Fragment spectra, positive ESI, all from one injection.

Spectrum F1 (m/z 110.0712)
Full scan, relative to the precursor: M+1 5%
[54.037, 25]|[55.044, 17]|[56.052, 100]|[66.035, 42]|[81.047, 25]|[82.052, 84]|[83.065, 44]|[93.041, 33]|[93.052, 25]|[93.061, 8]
Ion C5H8N3+, likely [M+H]+ of C5H7N3; structure open. Some main peaks are unassigned, so the spectrum may be mixed. RT = 7.8 min

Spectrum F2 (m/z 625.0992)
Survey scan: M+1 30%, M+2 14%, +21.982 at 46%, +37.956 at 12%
[97.024, 5]|[126.053, 5] [C4H9NNaO2+]|[138.056, 5]|[186.066, 10]|[186.085, 14]|[204.086, 58] [C8H14NO5+]|[226.064, 19]|[226.087, 10]|[306.025, 10]|[324.036, 100]
Tentatively N-Acetyl-D-Glucosamine 6-Phosphate, CC(=O)NC1C(O)OC(COP(=O)(O)O)C(O)C1O (C8H16NO9P, [2M+Na]+). Likely class: Organooxygen compounds. This ion alone may not settle the call. RT = 7.7 min

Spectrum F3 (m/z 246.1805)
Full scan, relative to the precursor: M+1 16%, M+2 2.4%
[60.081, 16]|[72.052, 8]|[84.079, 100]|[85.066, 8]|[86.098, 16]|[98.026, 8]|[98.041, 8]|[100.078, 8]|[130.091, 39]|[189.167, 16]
Best ion formula, uncertain: C11H24N3O3+. This scan alone may not settle the call. RT = 7.6 min

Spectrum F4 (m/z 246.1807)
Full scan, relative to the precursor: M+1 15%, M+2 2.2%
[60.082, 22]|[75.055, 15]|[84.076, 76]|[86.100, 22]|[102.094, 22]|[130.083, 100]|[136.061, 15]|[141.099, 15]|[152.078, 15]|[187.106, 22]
Best ion formula, uncertain: C11H24N3O3+. This scan alone may not settle the call. Some main peaks are unassigned, so the spectrum may be mixed. RT = 7.8 min

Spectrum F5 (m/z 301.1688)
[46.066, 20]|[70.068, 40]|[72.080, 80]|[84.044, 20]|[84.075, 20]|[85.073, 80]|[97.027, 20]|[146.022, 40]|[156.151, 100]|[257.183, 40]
Low-mass fragments fit 84.044 C4H6NO+, 72.080 C4H10N+, 46.066 C2H8N+. Possible markers: 84.044 (glutamate or glutamine fragment). RT = 7.7 min

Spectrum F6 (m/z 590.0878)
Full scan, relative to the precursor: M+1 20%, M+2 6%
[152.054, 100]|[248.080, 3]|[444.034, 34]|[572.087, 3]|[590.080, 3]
[M+H]+ of C16H25N5O15P2; a weak lead is GDP-L-fucose, CC1OC(OP(=O)(O)OP(=O)(O)OCC2OC(n3cnc4c(=O)[nH]c(N)nc43)C(O)C2O)C(O)C(O)C1O or something close to it. RT = 7.7 min.
Possible structures for C16H25N5O15P2 [M+H]+ (probability): 0.61 GDP-L-fucose, CC1OC(OP(=O)(O)OP(=O)(O)OCC2OC(n3cnc4c(=O)[nH]c(N)nc43)C(O)C2O)C(O)C(O)C1O; 0.06 CC(OP(=O)(OCC1OC(n2cnc3c(=O)[nH]c(N)nc32)C(O)C1O)OP(=O)(O)O)C(O)C(O)C(O)C=O; 0.33 not listed

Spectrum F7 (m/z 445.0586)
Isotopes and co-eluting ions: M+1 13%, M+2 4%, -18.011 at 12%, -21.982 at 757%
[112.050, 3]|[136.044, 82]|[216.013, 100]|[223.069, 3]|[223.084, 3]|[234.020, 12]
Best ion formula, uncertain: C8H20N6NaO10P2+. RT = 7.7 min.
Possible structures for C4H10N3O5P [2M+Na]+ (probability): 0.30 Phosphocreatine, CN(CC(=O)O)C(=N)NP(=O)(O)O; 0.70 not listed

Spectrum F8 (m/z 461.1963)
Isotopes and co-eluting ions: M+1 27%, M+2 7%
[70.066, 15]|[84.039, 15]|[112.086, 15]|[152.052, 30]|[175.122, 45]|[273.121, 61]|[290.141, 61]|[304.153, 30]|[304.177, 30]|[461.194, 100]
Low-mass fragments fit 70.066 C4H8N+. Possible markers: 70.066 (proline immonium). RT = 7.7 min

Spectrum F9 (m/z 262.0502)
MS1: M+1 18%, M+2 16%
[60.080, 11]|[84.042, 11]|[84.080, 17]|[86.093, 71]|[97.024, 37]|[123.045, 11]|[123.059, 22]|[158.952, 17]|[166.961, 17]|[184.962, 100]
Low-mass fragments fit 84.080 C5H10N+, 60.080 C3H10N+. Possible markers: 84.080 (lysine or pipecolate immonium). RT = 7.6 min

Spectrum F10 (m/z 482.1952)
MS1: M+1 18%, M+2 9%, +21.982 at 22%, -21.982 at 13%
[126.053, 75]|[133.060, 100] [C4H9N2O3+]|[133.070, 25]|[133.087, 25]|[136.046, 50]|[186.081, 25]|[204.080, 100] [C15H10N+]|[204.090, 50]|[216.009, 50]|[225.078, 50]
Ion C18H32N3O12+, likely [M+H]+ of C18H31N3O12; structure open. This scan alone may not settle the call. RT = 7.6 min.
Possible structures for C18H31N3O12 [M+H]+ (probability): 0.30 CC(=O)NC1C(NC(=O)CC(N)C(=O)O)OC(COC2OC(C)C(O)C(O)C2O)C(O)C1O; 0.03 CC(=O)NC1C(O)C(O)C(CO)OC1N(C(CC(N)=O)C(=O)O)C1OC(C)C(O)C(O)C1O; 0.67 not listed

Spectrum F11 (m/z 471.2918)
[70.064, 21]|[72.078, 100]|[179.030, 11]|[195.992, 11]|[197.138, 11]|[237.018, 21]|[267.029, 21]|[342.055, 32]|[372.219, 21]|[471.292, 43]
Low-mass fragments fit 70.064 C4H8N+. Possible markers: 70.064 (proline immonium). RT = 7.6 min

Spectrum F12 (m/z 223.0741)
[56.047, 4]|[70.067, 4]|[88.021, 100] [C3H6NS+ (loss of C4H9NO4)]|[134.024, 16]
[M+H]+ of C7H14N2O4S, probably Cystathionine, NC(CCSCC(N)C(=O)O)C(=O)O. Likely class: Carboxylic acids and derivatives. RT = 7.8 min.
Possible structures for C7H14N2O4S [M+H]+ (probability): 0.89 Cystathionine, NC(CCSCC(N)C(=O)O)C(=O)O; 0.11 not listed

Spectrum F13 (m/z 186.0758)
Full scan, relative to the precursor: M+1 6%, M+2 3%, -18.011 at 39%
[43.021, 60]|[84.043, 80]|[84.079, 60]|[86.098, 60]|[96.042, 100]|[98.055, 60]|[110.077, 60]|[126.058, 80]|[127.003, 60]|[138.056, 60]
Best ion formula, uncertain: C8H12NO4+. Some main peaks are unassigned, so the spectrum may be mixed. RT = 7.7 min

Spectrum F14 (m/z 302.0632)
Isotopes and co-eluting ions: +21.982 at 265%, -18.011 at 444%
[84.045, 39] [C4H6NO+]|[98.059, 21] [C5H8NO+]|[108.043, 55] [C6H6NO+ (loss of C2H11O8P)]|[109.023, 16]|[126.055, 100] [C6H8NO2+ (loss of C2H9O7P)]|[138.051, 53]|[144.073, 18]|[150.054, 18] [C8H8NO2+ (loss of H9O7P)]|[168.065, 29]|[206.022, 41] [C6H9NO5P+ (loss of C2H8O4)]
[M+H]+ of C8H16NO9P, probably N-Acetyl-D-Glucosamine 6-Phosphate, CC(=O)NC1C(O)OC(COP(=O)(O)O)C(O)C1O. RT = 7.7 min.
Possible structures for C8H16NO9P [M+H]+ (probability): 0.70 N-Acetyl-D-Glucosamine 6-Phosphate, CC(=O)NC1C(O)OC(COP(=O)(O)O)C(O)C1O; 0.03 CC(=O)NC(C=O)C(O)C(O)C(O)COP(=O)(O)O; 0.27 not listed

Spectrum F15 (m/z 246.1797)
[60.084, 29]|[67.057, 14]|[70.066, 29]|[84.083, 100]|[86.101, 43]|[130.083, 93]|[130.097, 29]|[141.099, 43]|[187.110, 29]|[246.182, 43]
Best ion formula, uncertain: C11H24N3O3+. This scan alone may not settle the call. Some main peaks are unassigned, so the spectrum may be mixed. RT = 7.6 min

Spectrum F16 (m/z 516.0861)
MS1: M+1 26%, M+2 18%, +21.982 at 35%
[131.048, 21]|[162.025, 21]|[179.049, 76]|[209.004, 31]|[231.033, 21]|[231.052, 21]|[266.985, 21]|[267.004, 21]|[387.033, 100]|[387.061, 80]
No confident match or formula. RT = 7.7 min

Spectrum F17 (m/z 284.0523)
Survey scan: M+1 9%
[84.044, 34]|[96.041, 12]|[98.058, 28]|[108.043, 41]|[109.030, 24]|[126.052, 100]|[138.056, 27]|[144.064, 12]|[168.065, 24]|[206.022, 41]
Best ion formula, uncertain: C8H15NO8P+. RT = 7.7 min

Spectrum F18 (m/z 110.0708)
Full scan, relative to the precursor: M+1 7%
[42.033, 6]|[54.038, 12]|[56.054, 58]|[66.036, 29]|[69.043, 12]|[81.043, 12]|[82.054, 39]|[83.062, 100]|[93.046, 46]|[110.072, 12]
Composition C5H8N3+; not identified further. May be an in-source fragment. Some main peaks are unassigned, so the spectrum may be mixed. RT = 7.7 min

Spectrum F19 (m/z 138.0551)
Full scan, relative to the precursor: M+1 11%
[41.039, 100] [C3H5+ (loss of C4H3NO2)]|[42.034, 50] [C2H4N+ (loss of C5H4O2)]|[68.052, 50]|[95.069, 50]|[96.041, 50]|[96.056, 50]
Composition C7H8NO2+; not identified further. This scan alone may not settle the call. RT = 7.6 min

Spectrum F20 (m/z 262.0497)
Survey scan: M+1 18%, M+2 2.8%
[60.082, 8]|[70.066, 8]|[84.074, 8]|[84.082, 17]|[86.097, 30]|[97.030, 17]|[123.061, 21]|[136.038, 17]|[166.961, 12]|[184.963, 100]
Low-mass fragments fit 97.030 C5H5O2+, 86.097 C5H12N+, 84.082 C5H10N+, 70.066 C4H8N+, 60.082 C3H10N+. Possible markers: 86.097 (leucine or isoleucine immonium), 84.082 (lysine or pipecolate immonium). RT = 7.7 min

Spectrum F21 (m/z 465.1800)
[84.042, 17]|[126.055, 100] [C6H8NO2+]|[138.055, 17] [C7H8NO2+]|[148.057, 17]|[203.076, 22] [C6H11N4O4+]|[204.080, 28] [C15H10N+]|[228.046, 22]|[244.085, 17] [C16H10N3+]|[245.079, 58]|[262.094, 58]
Best ion formula, uncertain: C17H29N4O11+. This scan alone may not settle the call. RT = 7.7 min.
Possible structures for C17H28N4O11 [M+H]+ (probability): 0.08 CC(=O)NC1C(OCCn2c(=O)n(CCO)c(=O)n(CCO)c2=O)OC(CO)C(O)C1O; 0.03 CC(=O)NC1C(NC(=O)CC(NC(=O)C(N)CCC(=O)O)C(=O)O)OC(CO)C(O)C1O (in silico); 0.89 not listed

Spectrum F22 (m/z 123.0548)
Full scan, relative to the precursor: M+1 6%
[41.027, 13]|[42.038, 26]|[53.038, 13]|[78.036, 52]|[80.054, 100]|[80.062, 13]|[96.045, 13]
Composition C6H7N2O+; not identified further. Some main peaks are unassigned, so the spectrum may be mixed. RT = 7.7 min

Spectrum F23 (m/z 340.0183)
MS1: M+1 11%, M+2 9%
[106.023, 25]|[112.041, 25]|[123.048, 25]|[123.061, 50]|[136.066, 100]|[262.937, 25] [C5H5KO8P+ (loss of C3H11NO)]
Tentatively N-Acetyl-D-Glucosamine 6-Phosphate, CC(=O)NC1C(O)OC(COP(=O)(O)O)C(O)C1O (C8H16NO9P, [M+K]+). This ion alone may not settle the call. RT = 7.7 min

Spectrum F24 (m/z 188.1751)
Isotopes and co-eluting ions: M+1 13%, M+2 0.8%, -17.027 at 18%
[58.062, 17]|[70.068, 8]|[72.041, 17]|[72.082, 100] [C4H10N+ (loss of C5H12N2O)]|[84.046, 8] [C4H6NO+ (loss of C5H16N2)]|[84.082, 21] [C5H10N+ (loss of C4H12N2O)]|[98.979, 8]|[100.073, 31]|[112.111, 21] [C7H14N+ (loss of C2H8N2O)]|[114.088, 22]
Tentatively N1-Acetylspermidine, CC(=O)NCCCNCCCCN (C9H21N3O, [M+H]+). This scan alone may not settle the call. RT = 7.7 min.
Possible structures for C9H21N3O [M+H]+ (probability): 0.57 N1-Acetylspermidine, CC(=O)NCCCNCCCCN; 0.03 N8-Acetylspermidine, CC(=O)NCCCCNCCCN; 0.40 not listed

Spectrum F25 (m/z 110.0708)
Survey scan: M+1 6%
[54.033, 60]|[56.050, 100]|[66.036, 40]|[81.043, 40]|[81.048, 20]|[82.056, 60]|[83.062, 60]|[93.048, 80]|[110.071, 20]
Composition C5H8N3+; not identified further. May be an in-source fragment. RT = 7.7 min

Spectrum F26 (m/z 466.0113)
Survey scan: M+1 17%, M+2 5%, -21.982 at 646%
[97.030, 51] [C5H5O2+]|[126.063, 26] [C3H9N3NaO+]|[174.034, 85]|[181.065, 26]|[200.931, 100]|[216.975, 51]|[216.983, 51]|[288.059, 38]|[296.954, 51]|[296.971, 26]
Best ion formula, uncertain: C10H15N5NaO11P2+. This scan alone may not settle the call. RT = 7.7 min

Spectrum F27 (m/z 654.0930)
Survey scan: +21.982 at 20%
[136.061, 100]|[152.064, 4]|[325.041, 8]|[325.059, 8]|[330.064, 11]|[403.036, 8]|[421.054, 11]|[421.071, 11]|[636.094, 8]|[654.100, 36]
Ion C19H26N7O15P2+, likely [M+H]+ of C19H25N7O15P2; structure open. This scan alone may not settle the call. RT = 7.7 min

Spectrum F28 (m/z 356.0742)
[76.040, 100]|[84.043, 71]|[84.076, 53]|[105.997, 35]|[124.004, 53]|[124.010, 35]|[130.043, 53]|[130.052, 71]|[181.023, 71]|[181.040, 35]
Formula candidates: C10H18N3O9S+, score 0.10. Low-mass fragments fit 76.040 C2H6NO2+. RT = 7.8 min

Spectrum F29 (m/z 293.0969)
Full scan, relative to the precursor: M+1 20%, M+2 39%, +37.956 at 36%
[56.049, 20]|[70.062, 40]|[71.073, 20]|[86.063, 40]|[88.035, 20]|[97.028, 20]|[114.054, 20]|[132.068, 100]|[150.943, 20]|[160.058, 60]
Composition C10H17N2O8+; not identified further. This scan alone may not settle the call. RT = 7.6 min

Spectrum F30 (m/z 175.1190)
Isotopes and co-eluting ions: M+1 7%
[60.051, 8]|[60.058, 12]|[70.064, 100] [C4H8N+ (loss of C2H7N3O2)]|[71.045, 3]|[72.081, 3]
Tentatively Arginine, NC(N)=NCCCC(N)C(=O)O (C6H14N4O2, [M+H]+). Likely class: Carboxylic acids and derivatives. RT = 7.8 min.
Possible structures for C6H14N4O2 [M+H]+ (probability): 0.53 Arginine, NC(N)=NCCCC(N)C(=O)O; 0.47 not listed

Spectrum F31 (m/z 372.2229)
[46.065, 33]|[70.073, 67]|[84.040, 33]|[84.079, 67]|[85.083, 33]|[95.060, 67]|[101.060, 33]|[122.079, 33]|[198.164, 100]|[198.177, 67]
Best ion formula, uncertain: C16H30N5O5+. This scan alone may not settle the call. The spectrum may be mixed. RT = 7.7 min

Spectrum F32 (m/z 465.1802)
[84.043, 16]|[126.055, 98] [C6H8NO2+]|[138.060, 11]|[185.053, 16]|[203.066, 27] [C7H11N2O5+]|[204.094, 27]|[216.094, 16]|[228.052, 22]|[245.077, 63] [C9H13N2O6+]|[262.101, 100] [C9H16N3O6+]
Best ion formula, uncertain: C17H29N4O11+. RT = 7.7 min

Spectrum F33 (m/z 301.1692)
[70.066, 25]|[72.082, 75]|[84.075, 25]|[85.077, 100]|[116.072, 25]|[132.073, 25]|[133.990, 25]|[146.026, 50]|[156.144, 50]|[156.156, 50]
Low-mass fragments fit 116.072 C5H10NO2+, 85.077 C4H9N2+, 72.082 C4H10N+, 70.066 C4H8N+. Possible markers: 70.066 (proline immonium). RT = 7.7 min

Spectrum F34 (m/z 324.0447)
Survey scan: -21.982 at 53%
[105.001, 26]|[112.053, 97]|[120.958, 35]|[126.058, 26]|[138.051, 26] [C5H9NNaO2+ (loss of C3H7O7P)]|[162.976, 35] [C2H5NaO5P+ (loss of C6H11NO4)]|[168.063, 26] [C6H11NNaO3+ (loss of C2H5O6P)]|[226.064, 100]|[288.029, 35]|[306.033, 44] [C8H14NNaO8P+ (loss of H2O)]
Best ion formula, uncertain: C8H16NNaO9P+. Likely class: Organooxygen compounds. RT = 7.7 min.
Possible structures for C8H16NO9P [M+Na]+ (probability): 0.36 N-Acetyl-D-Glucosamine 6-Phosphate, CC(=O)NC1C(O)OC(COP(=O)(O)O)C(O)C1O; 0.16 N-Acetyl-glucosamine 1-phosphate, CC(=O)NC1C(OP(=O)(O)O)OC(CO)C(O)C1O; 0.10 CC(=O)NC(C=O)C(O)C(O)C(O)COP(=O)(O)O; 0.38 not listed

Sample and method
Species: Homo sapiens
MS platform: ABI Sciex 6600 TripleTOF
Sample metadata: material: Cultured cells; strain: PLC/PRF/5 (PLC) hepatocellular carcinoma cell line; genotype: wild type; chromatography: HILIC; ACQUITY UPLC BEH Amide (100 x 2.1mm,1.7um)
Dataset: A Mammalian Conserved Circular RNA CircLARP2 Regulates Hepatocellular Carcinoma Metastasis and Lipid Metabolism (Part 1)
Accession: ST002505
